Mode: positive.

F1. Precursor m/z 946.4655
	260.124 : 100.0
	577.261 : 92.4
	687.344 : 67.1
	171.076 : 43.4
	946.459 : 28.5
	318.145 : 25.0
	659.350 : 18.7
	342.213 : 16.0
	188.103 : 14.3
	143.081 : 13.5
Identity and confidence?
Small ions: 171.076 C7H11N2O3+, 143.081 C6H11N2O2+. RT 220 s.

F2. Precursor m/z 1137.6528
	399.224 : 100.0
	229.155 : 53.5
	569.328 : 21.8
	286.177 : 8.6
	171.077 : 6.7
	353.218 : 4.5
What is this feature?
Ion C52H89N12O16+, likely [2M+H]+ of C26H44N6O8; structure open. Another ion of the same compound would help confirm this. Estimated probability 0.88. RT 226 s.
Assigned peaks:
229.155 C11H21N2O3+
171.077 C7H11N2O3+

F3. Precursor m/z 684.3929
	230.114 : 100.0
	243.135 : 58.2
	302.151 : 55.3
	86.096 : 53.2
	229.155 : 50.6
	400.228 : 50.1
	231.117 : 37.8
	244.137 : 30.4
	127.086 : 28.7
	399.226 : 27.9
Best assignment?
Ion C31H54N7O10+, likely [M+H]+ of C31H53N7O10; structure open. Class: Carboxylic acids and derivatives. A better scan would help confirm this. Estimated probability 0.81. RT 235 s.
Assigned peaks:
400.228 C15H34N3O9+
302.151 C16H20N3O3+
229.155 C11H21N2O3+
86.096 C5H12N+

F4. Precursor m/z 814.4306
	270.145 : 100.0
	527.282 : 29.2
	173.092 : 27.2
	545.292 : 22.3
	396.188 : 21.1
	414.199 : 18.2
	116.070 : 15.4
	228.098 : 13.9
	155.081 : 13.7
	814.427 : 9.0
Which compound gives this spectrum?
Small ions: 173.092 C7H13N2O3+, 116.070 C5H10NO2+. RT 223 s.

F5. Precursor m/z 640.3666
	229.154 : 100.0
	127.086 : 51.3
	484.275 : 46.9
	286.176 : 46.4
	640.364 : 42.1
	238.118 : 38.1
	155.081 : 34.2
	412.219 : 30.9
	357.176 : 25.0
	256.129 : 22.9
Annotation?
Ion C29H50N7O9+, likely [M+H]+ of C29H49N7O9; structure open. A better scan would help confirm this. Estimated probability 0.82. RT 225 s.
Assigned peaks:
640.364 C29H50N7O9+ precursor
484.275 C22H38N5O7+ (loss of C7H12N2O2)
412.219 C18H30N5O6+
357.176 C15H25N4O6+
286.176 C13H24N3O4+
256.129 C11H18N3O4+
238.118 C11H16N3O3+
229.154 C11H21N2O3+

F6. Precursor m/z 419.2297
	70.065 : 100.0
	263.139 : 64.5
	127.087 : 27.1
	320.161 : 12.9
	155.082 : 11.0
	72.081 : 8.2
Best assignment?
[M+H]+ of C21H30N4O5; a weak lead is CC(C)CC(N)C(=O)NC(Cc1c[nH]c2ccccc12)C(=O)NC(C(=O)O)C(C)O or something close to it. A better scan would help confirm this. Estimated probability 0.50. RT 235 s.
Assigned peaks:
320.161 C16H22N3O4+ (loss of C5H9NO)
263.139 C14H19N2O3+ (loss of C7H12N2O2)
72.081 C4H10N+
70.065 C4H8N+

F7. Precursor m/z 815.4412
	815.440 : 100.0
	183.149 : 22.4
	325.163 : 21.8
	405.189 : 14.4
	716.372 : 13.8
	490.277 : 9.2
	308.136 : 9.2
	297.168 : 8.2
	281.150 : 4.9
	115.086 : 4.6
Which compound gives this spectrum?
Small ions: 115.086 C5H11N2O+. RT 235 s.

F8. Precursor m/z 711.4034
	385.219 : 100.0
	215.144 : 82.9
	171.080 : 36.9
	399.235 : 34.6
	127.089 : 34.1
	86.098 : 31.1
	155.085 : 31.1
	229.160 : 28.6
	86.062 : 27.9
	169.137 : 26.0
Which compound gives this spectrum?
No confident match or formula. RT 223 s.

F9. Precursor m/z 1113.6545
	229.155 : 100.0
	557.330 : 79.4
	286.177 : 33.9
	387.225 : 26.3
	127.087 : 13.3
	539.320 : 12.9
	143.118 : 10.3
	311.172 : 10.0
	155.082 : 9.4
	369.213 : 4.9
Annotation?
Ion C50H89N12O16+, likely [2M+H]+ of C25H44N6O8; structure open. Another ion of the same compound would help confirm this. Estimated probability 0.72. RT 236 s.
Assigned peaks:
229.155 C11H21N2O3+
143.118 C7H15N2O+

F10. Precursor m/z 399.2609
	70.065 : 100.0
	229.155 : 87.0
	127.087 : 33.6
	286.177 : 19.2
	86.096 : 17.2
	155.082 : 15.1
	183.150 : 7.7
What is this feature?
[M+H]+ of C19H34N4O5; a weak lead is CCC(C)C(NC(=O)C1CCCN1C(=O)C(NC(=O)C(C)N)C(C)C)C(=O)O or something close to it. Estimated probability 0.52. RT 222 s.
Ranked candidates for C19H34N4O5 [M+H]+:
CCC(C)C(NC(=O)C1CCCN1C(=O)C(NC(=O)C(C)N)C(C)C)C(=O)O (0.36)
CC(C)CC(NC(=O)C1CCCN1C(=O)C(NC(=O)C(C)N)C(C)C)C(=O)O (in silico) (0.03)
something else (0.61)
Assigned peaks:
286.177 C13H24N3O4+ (loss of C6H11NO)
229.155 C11H21N2O3+ (loss of C8H14N2O2)
183.150 C10H19N2O+
86.096 C5H12N+
70.065 C4H8N+

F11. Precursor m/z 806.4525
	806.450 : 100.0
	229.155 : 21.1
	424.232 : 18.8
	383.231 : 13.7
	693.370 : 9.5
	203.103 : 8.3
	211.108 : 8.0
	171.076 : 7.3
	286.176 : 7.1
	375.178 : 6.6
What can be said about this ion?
Small ions: 171.076 C7H11N2O3+. RT 233 s.

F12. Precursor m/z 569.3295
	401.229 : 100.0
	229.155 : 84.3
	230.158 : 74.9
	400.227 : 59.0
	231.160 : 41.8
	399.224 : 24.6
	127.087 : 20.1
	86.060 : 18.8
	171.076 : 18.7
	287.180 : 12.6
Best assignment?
Ion C26H45N6O8+, likely [M+H]+ of C26H44N6O8; structure open. A better scan would help confirm this. Estimated probability 0.88. RT 225 s.
Assigned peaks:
401.229 C19H33N2O7+ (loss of C7H12N4O)
399.224 C18H31N4O6+ (loss of C8H14N2O2)
287.180 C22H23+
229.155 C11H21N2O3+
171.076 C7H11N2O3+
86.060 C4H8NO+

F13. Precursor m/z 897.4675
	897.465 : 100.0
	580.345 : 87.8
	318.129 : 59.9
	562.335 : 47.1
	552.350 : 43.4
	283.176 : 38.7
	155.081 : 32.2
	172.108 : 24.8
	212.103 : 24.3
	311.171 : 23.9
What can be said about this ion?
Small ions: 172.108 C7H14N3O2+. RT 221 s.

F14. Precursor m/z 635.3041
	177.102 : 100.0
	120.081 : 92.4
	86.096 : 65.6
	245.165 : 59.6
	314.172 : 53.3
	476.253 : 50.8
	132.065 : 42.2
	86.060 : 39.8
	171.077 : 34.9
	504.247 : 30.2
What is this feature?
Tentative composition C29H43N6O10+. A better scan would help confirm this. Estimated probability 0.79. RT 233 s.
Ranked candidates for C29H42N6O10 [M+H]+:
CC(=O)NC(CCC(N)=O)C(=O)NC(C)C(=O)NC(CC(=O)O)C(=O)NC(CC(C)C)C(=O)NC(Cc1ccccc1)C(=O)O (0.14)
CC(=O)NC(CCC(N)=O)C(=O)NC(CC(C)C)C(=O)NC(CC(=O)O)C(=O)NC(C)C(=O)NC(Cc1ccccc1)C(=O)O (0.06)
something else (0.80)
Assigned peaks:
314.172 C14H24N3O5+
245.165 C15H21N2O+
177.102 C10H13N2O+
171.077 C7H11N2O3+
132.065 C5H10NO3+
120.081 C8H10N+
86.096 C5H12N+
86.060 C4H8NO+

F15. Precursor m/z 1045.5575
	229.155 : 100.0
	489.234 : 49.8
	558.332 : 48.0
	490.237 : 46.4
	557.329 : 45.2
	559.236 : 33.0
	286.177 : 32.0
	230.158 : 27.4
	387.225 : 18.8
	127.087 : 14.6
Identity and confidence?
Not annotated. RT 236 s.

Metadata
Species: Burkholderia
MS platform: Orbitrap ID-X
Preparation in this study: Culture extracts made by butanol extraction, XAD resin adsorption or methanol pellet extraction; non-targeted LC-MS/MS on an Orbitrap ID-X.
Method: Orbitrap ID-X LC-MS/MS
Medium: 2S4G
Extract: XAD resin
Data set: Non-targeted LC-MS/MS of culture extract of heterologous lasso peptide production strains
